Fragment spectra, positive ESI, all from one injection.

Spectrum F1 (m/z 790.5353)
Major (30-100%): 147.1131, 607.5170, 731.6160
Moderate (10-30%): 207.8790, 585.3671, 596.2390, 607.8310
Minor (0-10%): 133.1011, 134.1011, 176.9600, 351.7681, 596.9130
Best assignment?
Best ion formula, uncertain: C43H78NNaO8P+. This scan alone may not settle the call. Elutes at 8.9 min.

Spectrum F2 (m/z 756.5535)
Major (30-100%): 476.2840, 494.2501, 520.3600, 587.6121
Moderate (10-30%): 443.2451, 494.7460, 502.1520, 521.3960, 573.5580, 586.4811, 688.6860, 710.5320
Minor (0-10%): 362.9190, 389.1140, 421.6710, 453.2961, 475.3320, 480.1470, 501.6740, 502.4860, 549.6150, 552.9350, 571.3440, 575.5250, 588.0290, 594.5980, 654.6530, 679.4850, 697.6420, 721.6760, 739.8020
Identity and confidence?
Best ion formula, uncertain: C42H79NO8P+. Much of the strong signal is not assigned to this ion. Elutes at 8.9 min.

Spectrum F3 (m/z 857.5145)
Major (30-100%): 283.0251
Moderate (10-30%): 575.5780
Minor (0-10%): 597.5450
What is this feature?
Best ion formula, uncertain: C43H79NaO13P+. Elutes at 8.9 min.

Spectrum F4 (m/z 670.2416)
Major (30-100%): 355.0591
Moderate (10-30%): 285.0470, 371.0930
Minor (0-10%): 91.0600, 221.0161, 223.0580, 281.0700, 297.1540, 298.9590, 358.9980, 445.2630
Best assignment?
Reads as siloxane background ion. This scan alone may not settle the call. Confidence 0.93. Elutes at 8.9 min.

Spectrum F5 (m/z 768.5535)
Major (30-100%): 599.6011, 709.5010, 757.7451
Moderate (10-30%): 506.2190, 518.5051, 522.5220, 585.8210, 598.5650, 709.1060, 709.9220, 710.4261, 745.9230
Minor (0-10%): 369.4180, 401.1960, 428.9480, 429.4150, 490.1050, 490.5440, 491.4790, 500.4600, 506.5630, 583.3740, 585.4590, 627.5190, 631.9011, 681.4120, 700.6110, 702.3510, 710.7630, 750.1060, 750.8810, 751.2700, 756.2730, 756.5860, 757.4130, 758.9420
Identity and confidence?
Best ion formula, uncertain: C43H79NO8P+. Elutes at 8.9 min.

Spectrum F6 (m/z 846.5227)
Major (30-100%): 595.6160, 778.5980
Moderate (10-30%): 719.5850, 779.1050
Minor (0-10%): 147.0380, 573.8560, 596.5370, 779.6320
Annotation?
Best ion formula, uncertain: C45H78NNaO10P+. Another ion of the same compound would help confirm this. Much of the strong signal is not assigned to this ion. Elutes at 9.0 min.

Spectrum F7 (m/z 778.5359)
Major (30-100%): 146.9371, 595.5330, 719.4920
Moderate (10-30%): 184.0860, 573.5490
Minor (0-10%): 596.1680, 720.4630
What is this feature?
Best ion formula, uncertain: C44H77NO8P+. This scan alone may not settle the call. Elutes at 9.0 min.

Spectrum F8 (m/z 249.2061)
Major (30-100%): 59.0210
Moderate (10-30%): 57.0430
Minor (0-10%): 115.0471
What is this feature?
Composition C13H29O4+; not identified further. This scan alone may not settle the call. Much of the strong signal is not assigned to this ion. Elutes at 9.0 min.

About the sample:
Organism or sample type: Komagataella phaffii
Instrument: Orbitrap ID-X
Preparation in this study: Reverse phase Acquity HSS T3 column (2.1x150 mm, 1.8 um), ACN/water and IPA/ACN with ammonium formate and formic acid, 23 min gradient; Orbitrap ID-X, positive mode, MSn with ion trap MS3.
Material: yeast cells
Method: reverse phase, positive mode, MSn (MS3) on Orbitrap ID-X
Study: Komagataella phaffii lipids RP IDX
Keywords: yeast, RP, lipids
Accession: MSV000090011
